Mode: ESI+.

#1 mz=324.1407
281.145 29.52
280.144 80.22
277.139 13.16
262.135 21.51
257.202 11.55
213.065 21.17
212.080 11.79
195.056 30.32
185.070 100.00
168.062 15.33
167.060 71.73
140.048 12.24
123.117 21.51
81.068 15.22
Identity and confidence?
Tentative composition C14H23NNaO6+. This spectrum alone may not be enough to confirm it. Some main peaks are unassigned, so the spectrum may be mixed. Retention 6.0 min.

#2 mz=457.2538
313.208 6.89
287.245 7.22
286.245 20.91
285.242 100.00 <C17H33O3+>
211.076 6.30 <C14H11O2+>
175.111 8.63 <C12H15O+>
173.019 9.05
131.055 8.13
129.101 7.14
123.116 10.62 <C9H15+>
112.087 7.97
109.104 6.97
98.984 19.58 <H4O4P+>
95.087 7.14 <C7H11+>
Best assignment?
Tentatively the lipid LPG 14:0 (C20H41O9P, [M+H]+). Retention 6.0 min.

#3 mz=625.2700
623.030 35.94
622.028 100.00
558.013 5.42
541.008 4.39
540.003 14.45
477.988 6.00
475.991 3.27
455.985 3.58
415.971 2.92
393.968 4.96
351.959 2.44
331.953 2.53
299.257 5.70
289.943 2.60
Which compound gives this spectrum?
Tentative composition C24H51O14P2+. This scan alone may not settle the call. Some main peaks are unassigned, so the spectrum may be mixed. Retention 5.7 min.

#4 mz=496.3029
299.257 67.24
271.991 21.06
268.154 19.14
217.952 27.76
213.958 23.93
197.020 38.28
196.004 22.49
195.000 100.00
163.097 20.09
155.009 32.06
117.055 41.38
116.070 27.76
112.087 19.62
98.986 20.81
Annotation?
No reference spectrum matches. Formula: undetermined. Fragments with one fitting formula: 116.070 C5H10NO2+. Retention 6.1 min.

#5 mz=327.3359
327.337 100.00 <C20H43N2O+ (precursor)>
311.315 14.26
310.350 7.95
310.308 62.99 <C20H40NO+>
243.251 12.83
242.245 24.10
189.170 9.77
167.071 6.62
109.104 6.77
103.126 17.25
96.094 7.40
95.091 6.70
86.097 27.56 <C5H12N+>
85.102 6.70 <C6H13+>
What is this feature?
Tentative composition C20H43N2O+. Retention 6.2 min.
Ranked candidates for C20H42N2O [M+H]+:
N-(2-aminoethyl)octadecanamide, CCCCCCCCCCCCCCCCCC(=O)NCCN, p=8%
CCCCCCCCCCCCCCC(=O)NCCCCCN (in silico), p=3%
something else, p=89%

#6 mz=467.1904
414.183 4.03
325.137 21.07
324.132 100.00 <C18H18N3O3+>
307.122 7.77
306.123 35.99 <C18H16N3O2+>
278.125 9.22
272.232 3.95
239.041 4.32 <C8H7N4O5+>
236.084 11.80 <C14H10N3O+>
195.055 5.32 <C12H7N2O+>
190.125 4.94
183.150 5.53 <C10H19N2O+>
155.008 4.74 <C5H3N2O4+>
120.088 4.36
Identity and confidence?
C24H27N4O6+; most likely C24H26N4O6 as [M+H]+. No structure assigned. Likely class: Carboxylic acids and derivatives. This scan alone may not settle the call. Retention 5.5 min.
Ranked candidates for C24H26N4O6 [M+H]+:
CC(C)CC(NC(=O)c1nc(C(=O)O)cc2c1[nH]c1ccccc12)C(=O)N1CCCC1C(=O)O (in silico), p=10%
something else, p=90%

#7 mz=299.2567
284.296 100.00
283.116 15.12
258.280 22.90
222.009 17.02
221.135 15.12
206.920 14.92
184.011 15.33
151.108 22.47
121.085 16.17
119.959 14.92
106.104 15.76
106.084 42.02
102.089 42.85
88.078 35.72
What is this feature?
Tentative composition C18H35O3+. This scan alone may not settle the call. Some main peaks are unassigned, so the spectrum may be mixed. Retention 6.0 min.

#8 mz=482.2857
422.181 18.63
421.173 72.75
403.224 22.31 <C20H36O6P+>
341.267 24.78 <C20H37O4+>
324.136 24.26
323.257 27.95 <C20H35O3+>
306.125 18.46
297.234 17.93
197.020 55.91 <C5H10O6P+>
173.020 33.74 <C3H10O6P+>
167.982 20.03
155.011 100.00
117.056 85.60 <C5H9O3+>
98.984 42.19 <H4O4P+>
Which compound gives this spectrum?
Tentatively the lipid PE 17:0 (C22H44NO8P, [M+H]+). This scan alone may not settle the call. Retention 5.8 min.

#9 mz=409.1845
294.122 5.15 <C17H16N3O2+>
271.226 9.28
268.131 5.06
267.131 13.72
266.127 100.00 <C16H16N3O+>
248.115 11.35
228.136 2.83
213.065 11.51 <C12H9N2O2+>
195.054 11.49
186.075 3.01
185.070 12.63 <C11H9N2O+>
168.067 3.08
167.059 7.57 <C11H7N2+>
120.082 3.40
What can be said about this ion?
Tentatively CC(C)C(NC(=O)c1cc2c(cn1)[nH]c1ccccc12)C(=O)N1CCCC1C(=O)O or a related isomer (C22H24N4O4, [M+H]+). Retention 5.5 min.
Ranked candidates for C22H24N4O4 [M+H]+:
CC(C)C(NC(=O)c1cc2c(cn1)[nH]c1ccccc12)C(=O)N1CCCC1C(=O)O, p=60%
something else, p=40%

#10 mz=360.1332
360.132 11.23 <C21H18N3O3+ (precursor)>
315.130 17.09
314.128 82.86 <C20H16N3O+>
296.116 13.99 <C20H14N3+>
223.076 11.77 <C15H11O2+>
214.070 6.56
213.066 38.84 <C12H9N2O2+>
195.055 25.20 <C12H7N2O+ (piece *C(=O)c1nccc2c1[nH]c1ccccc12)>
186.072 22.22
185.071 100.00 <C11H9N2O+>
169.074 6.21
168.063 14.65
167.060 95.02 <C11H7N2+ (piece *c1nccc2c1[nH]c1ccccc12)>
140.049 6.02 <C10H6N+>
Which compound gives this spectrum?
Likely O=C(NC(Cc1ccccc1)C(=O)O)c1nccc2c1[nH]c1ccccc12 (C21H17N3O3, [M+H]+). Retention 6.0 min.
Ranked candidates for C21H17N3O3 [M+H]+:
O=C(NC(Cc1ccccc1)C(=O)O)c1nccc2c1[nH]c1ccccc12, p=73%
O=C(NC(Cc1ccccc1)C(=O)O)c1cc2c(cn1)[nH]c1ccccc12, p=6%
something else, p=21%

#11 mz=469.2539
298.245 20.19
297.242 100.00 <C18H33O3+>
205.194 8.86 <C15H25+>
184.073 5.33
173.020 8.52 <C3H10O6P+>
167.143 5.44 <C11H19O+>
155.010 26.51 <C3H8O5P+>
135.117 6.49 <C10H15+>
121.101 7.96 <C9H13+>
117.056 5.74 <C5H9O3+>
109.101 8.59 <C8H13+>
107.086 8.67 <C8H11+>
98.985 14.76 <H4O4P+>
93.068 6.23
Identity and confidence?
Tentatively the lipid LPG 15:1 (C21H41O9P, [M+H]+). Retention 5.9 min.

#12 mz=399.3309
399.332 100.00 <C21H43N4O3+ (precursor)>
341.289 21.91 <C18H37N4O2+>
340.282 29.71 <C20H38NO3+>
339.296 27.83
176.120 13.84
175.119 61.82 <C6H15N4O2+>
158.092 68.02 <C6H12N3O2+>
141.065 15.19 <C6H9N2O2+>
130.097 14.92 <C5H12N3O+>
116.069 25.00
115.959 30.37
115.086 36.28 <C5H11N2O+>
114.104 18.27
112.084 18.54
Which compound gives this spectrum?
Tentative composition C21H43N4O3+. Likely class: Carboxylic acids and derivatives. Retention 6.1 min.

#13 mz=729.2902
729.290 100.00 <C32H50NaO17+ (precursor)>
697.998 11.96
643.248 12.71
539.206 31.37 <C24H36NaO12+>
472.202 15.06
471.177 18.68
454.174 11.71
453.177 37.35
385.144 28.64
367.134 36.23
299.107 12.08
281.096 35.99
241.102 11.08
195.061 20.18 <C8H12NaO4+>
What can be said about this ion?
C32H50NaO17+; most likely C32H50O17 as [M+Na]+. No structure assigned. Likely class: Carboxylic acids and derivatives. This scan alone may not settle the call. Retention 5.7 min.
Ranked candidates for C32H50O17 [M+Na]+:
CC(O)CC(=O)OC(C)CC(=O)OC(C)CC(=O)OC(C)CC(=O)OC(C)CC(=O)OC(C)CC(=O)OC(C)CC(=O)OC(C)CC(=O)O (in silico), p=19%
something else, p=81%

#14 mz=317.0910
290.099 10.91
289.098 39.23 <C18H13N2O2+>
272.089 25.34
271.086 100.00 <C18H11N2O+>
244.088 6.32
243.091 25.56 <C17H11N2+>
242.081 9.88
211.121 5.80
154.939 6.43
136.931 6.95
133.064 10.86
129.105 8.39
123.119 5.11
77.041 5.05
Best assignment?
C19H13N2O3+; most likely C19H12N2O3 as [M+H]+. No structure assigned. This scan alone may not settle the call. Retention 5.8 min.
Ranked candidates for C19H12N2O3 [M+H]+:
1-benzoyl-9H-pyrido[3,4-b]indole-3-carboxylic acid, O=C(O)c1cc2c([nH]c3ccccc32)c(C(=O)c2ccccc2)n1, p=15%
something else, p=85%

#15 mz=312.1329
267.132 17.36
266.129 86.23 <C16H16N3O+>
249.118 5.22
248.118 21.85 <C16H14N3+>
214.069 5.04
213.066 28.61 <C12H9N2O2+>
195.056 22.01 <C12H7N2O+>
194.071 4.38 <C12H8N3+>
186.073 14.82
185.071 100.00 <C11H9N2O+>
181.076 6.67 <C12H9N2+>
168.064 21.07
167.060 90.14 <C11H7N2+>
140.049 7.65 <C10H6N+>
What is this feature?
Tentatively CC(C)C(NC(=O)c1cc2c(cn1)[nH]c1ccccc12)C(=O)O (C17H17N3O3, [M+H]+). Retention 5.6 min.
Ranked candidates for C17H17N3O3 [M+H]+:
CC(C)C(NC(=O)c1cc2c(cn1)[nH]c1ccccc12)C(=O)O, p=58%
CC(C)C(NC(=O)c1nccc2c1[nH]c1ccccc12)C(=O)O (in silico), p=5%
something else, p=37%

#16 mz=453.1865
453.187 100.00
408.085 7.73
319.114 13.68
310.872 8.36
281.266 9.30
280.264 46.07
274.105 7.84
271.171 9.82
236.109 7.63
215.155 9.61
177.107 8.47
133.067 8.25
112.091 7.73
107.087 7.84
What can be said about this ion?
Tentative composition C24H30NaO7+. Another ion of the same compound would help confirm this. Retention 5.8 min.

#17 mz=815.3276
815.329 100.00 <C36H56NaO19+ (precursor)>
625.261 23.02
539.205 34.69 <C24H36NaO12+>
484.235 17.72
471.178 27.83
453.169 45.09 <C20H30NaO10+>
441.213 13.84
437.192 16.64
367.134 31.88
360.124 16.02
314.140 14.31
281.092 14.77
196.074 15.55
195.065 13.53
Identity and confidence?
Tentatively CC(O)CC(=O)OC(C)CC(=O)OC(C)CC(=O)OC(C)CC(=O)OC(C)CC(=O)OC(C)CC(=O)OC(C)CC(=O)OC(C)CC(=O)OC(C)CC(=O)O (C36H56O19, [M+Na]+). Likely class: Carboxylic acids and derivatives. This scan alone may not settle the call. Retention 6.0 min.
Ranked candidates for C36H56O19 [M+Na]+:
CC(O)CC(=O)OC(C)CC(=O)OC(C)CC(=O)OC(C)CC(=O)OC(C)CC(=O)OC(C)CC(=O)OC(C)CC(=O)OC(C)CC(=O)OC(C)CC(=O)O, p=68%
something else, p=32%

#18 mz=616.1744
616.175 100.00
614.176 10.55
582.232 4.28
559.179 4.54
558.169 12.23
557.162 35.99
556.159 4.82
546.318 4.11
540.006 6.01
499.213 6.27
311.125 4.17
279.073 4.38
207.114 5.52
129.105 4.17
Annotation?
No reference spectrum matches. Formula: undetermined. Losses from the precursor: C2H4O2 to 556.159. Retention 6.1 min.

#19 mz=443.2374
272.231 26.51
271.226 100.00 <C16H31O3+>
251.140 3.82
215.197 4.89
173.021 11.51 <C3H10O6P+>
155.011 19.58
137.133 4.08 <C10H17+>
133.064 4.54 <C9H9O+>
123.113 6.92
110.067 4.76
109.099 10.71 <C8H13+>
98.985 18.14 <H4O4P+>
96.084 5.10
82.070 3.87
What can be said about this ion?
Probably LPG 13:0, C19H39O9P, as [M+H]+. Retention 5.6 min.

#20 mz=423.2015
308.138 4.42 <C18H18N3O2+>
285.242 59.03
281.147 13.66
280.144 100.00 <C17H18N3O+>
262.134 5.36 <C17H16N3+>
254.246 12.92
224.082 6.93 <C13H10N3O+>
213.065 16.71 <C12H9N2O2+>
195.054 5.85 <C12H7N2O+>
186.073 3.71
185.071 20.81 <C11H9N2O+>
167.060 12.94 <C11H7N2+>
98.982 2.69
95.083 3.34
Identity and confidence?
Tentatively CC(C)CC(NC(=O)c1cc2c(cn1)[nH]c1ccccc12)C(=O)N1CCCC1C(=O)O or a related isomer (C23H26N4O4, [M+H]+). Likely class: Carboxylic acids and derivatives. Retention 5.8 min.
Ranked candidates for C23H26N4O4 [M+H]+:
CC(C)CC(NC(=O)c1cc2c(cn1)[nH]c1ccccc12)C(=O)N1CCCC1C(=O)O, p=63%
CCC(C)C(NC(=O)c1cc2c(cn1)[nH]c1ccccc12)C(=O)N1CCCC1C(=O)O, p=6%
something else, p=31%

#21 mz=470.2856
330.274 18.27
329.268 21.68 <C19H37O4+>
311.255 20.61 <C19H35O3+>
299.251 17.20
298.240 46.61 <C17H32NO3+>
297.243 100.00 <C18H33O3+>
280.261 17.57 <C18H34NO+>
247.064 17.38
197.023 29.93
184.077 50.20 <C12H10NO+>
173.020 35.13 <C3H10O6P+>
155.010 80.27 <C3H8O5P+>
117.054 53.42 <C5H9O3+>
98.985 55.57 <H4O4P+>
Annotation?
Tentative composition C21H45NO8P+. Another ion of the same compound would help confirm this. Retention 5.9 min.

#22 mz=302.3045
302.304 100.00 <C18H40NO2+ (precursor)>
285.299 13.83
284.293 21.34 <C18H38NO+>
269.187 2.17
258.282 8.11 <C16H36NO+>
258.156 2.14
245.188 1.98
240.269 3.70 <C16H34N+>
189.104 1.98
143.088 2.97
110.072 4.57
106.086 7.64 <C4H12NO2+>
102.091 3.03 <C5H12NO+>
88.076 6.68 <C4H10NO+>
Which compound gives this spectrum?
Tentative composition C18H40NO2+. Retention 6.0 min.

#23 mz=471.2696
300.262 36.87
299.257 100.00 <C18H35O3+>
244.233 12.51
243.229 20.69
187.168 4.59 <C11H23O2+>
155.007 6.65
151.011 4.79
112.077 4.86
110.103 4.59
109.103 6.38
105.032 6.59 <C7H5O+>
98.986 5.19 <H4O4P+>
95.087 4.99 <C7H11+>
85.116 6.12
What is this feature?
Probably LPG 15:0, C21H43O9P, as [M+H]+. Retention 6.2 min.

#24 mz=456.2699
395.154 24.91
377.211 14.11 <C18H34O6P+>
315.250 37.96 <C18H35O4+>
297.237 13.17
284.260 19.21 <C17H34NO2+>
283.226 17.08 <C17H31O3+>
266.254 18.38
197.022 48.17
173.023 34.03
155.011 100.00
142.022 13.40
120.081 21.83 <C8H10N+>
117.055 74.37 <C5H9O3+>
98.984 68.31 <H4O4P+>
Which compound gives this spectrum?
The ion is C20H43NO8P+. Likely class: Glycerophospholipids. This scan alone may not settle the call. Retention 5.5 min.

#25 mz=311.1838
255.129 10.84
238.122 16.41
225.110 11.84 <C12H17O4+>
210.122 18.26
209.117 100.00 <C12H17O3+>
199.058 10.13 <C9H11O5+>
194.974 9.70
191.106 11.98 <C12H15O2+>
183.084 9.84
161.073 11.27
157.102 10.41 <C12H13+>
153.057 14.98
144.081 19.40
115.089 9.56
What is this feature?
C17H27O5+; most likely C17H26O5 as [M+H]+. No structure assigned. This scan alone may not settle the call. Retention 5.6 min.

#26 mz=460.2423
460.241 15.00 <C20H40NNaO7P+ (precursor)>
418.206 41.97
417.197 100.00 <C18H35NaO7P+>
400.189 15.53 <C17H32NNaO6P+>
399.189 25.66 <C18H33NaO6P+>
391.153 10.66
332.108 11.18
298.250 18.03
297.240 58.54
297.132 10.92
239.118 10.92
195.004 32.76
120.986 10.66
120.965 27.25
What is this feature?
Probably LPE 15:1, C20H40NO7P, as [M+Na]+. Retention 5.8 min.

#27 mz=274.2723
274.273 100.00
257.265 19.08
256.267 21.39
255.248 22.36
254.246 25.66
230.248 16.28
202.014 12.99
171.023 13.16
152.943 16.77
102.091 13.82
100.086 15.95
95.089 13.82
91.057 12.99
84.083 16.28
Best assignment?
Tentative composition C16H36NO2+. This scan alone may not settle the call. Some main peaks are unassigned, so the spectrum may be mixed. Retention 5.5 min.

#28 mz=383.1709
313.200 12.85
280.143 100.00 <C17H18N3O+>
268.131 30.25
215.060 15.26
214.062 15.53 <C11H8N3O2+>
213.066 32.40 <C12H9N2O2+>
195.051 33.59 <C7H7N4O3+>
192.139 16.33 <C12H18NO+>
185.070 32.52 <C11H9N2O+>
168.064 17.27
167.062 31.32 <C11H7N2+>
130.062 18.07 <C4H8N3O2+>
120.082 20.62 <C8H10N+>
110.066 15.39
Which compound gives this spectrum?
Tentatively CC(NC(=O)C(NC(=O)c1cc2c(cn1)[nH]c1ccccc12)C(C)C)C(=O)O or a related isomer (C20H22N4O4, [M+H]+). This scan alone may not settle the call. Retention 5.5 min.
Ranked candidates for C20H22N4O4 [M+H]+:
CC(NC(=O)C(NC(=O)c1cc2c(cn1)[nH]c1ccccc12)C(C)C)C(=O)O, p=50%
something else, p=50%

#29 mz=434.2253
427.184 10.25
392.178 11.35 <C15H32NNaO7P+>
391.182 30.27 <C16H33NaO7P+>
373.170 11.60
311.214 12.21
271.226 12.57 <C16H31O3+>
167.151 15.87
156.072 14.89
155.010 11.96
134.068 40.89
133.064 100.00
132.101 10.13 <C6H14NO2+>
131.064 11.84
105.068 20.63
What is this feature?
Tentatively the lipid LPE 13:0 (C18H38NO7P, [M+Na]+). This scan alone may not settle the call. Retention 5.6 min.

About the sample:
Source given for the study: environmental samples
Instrument: maXis
Preparation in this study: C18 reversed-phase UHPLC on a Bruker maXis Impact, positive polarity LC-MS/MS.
Setting: cave
Material: bacterial isolate
Dataset: Cave Bacteria Metabolic Profiling
Accession: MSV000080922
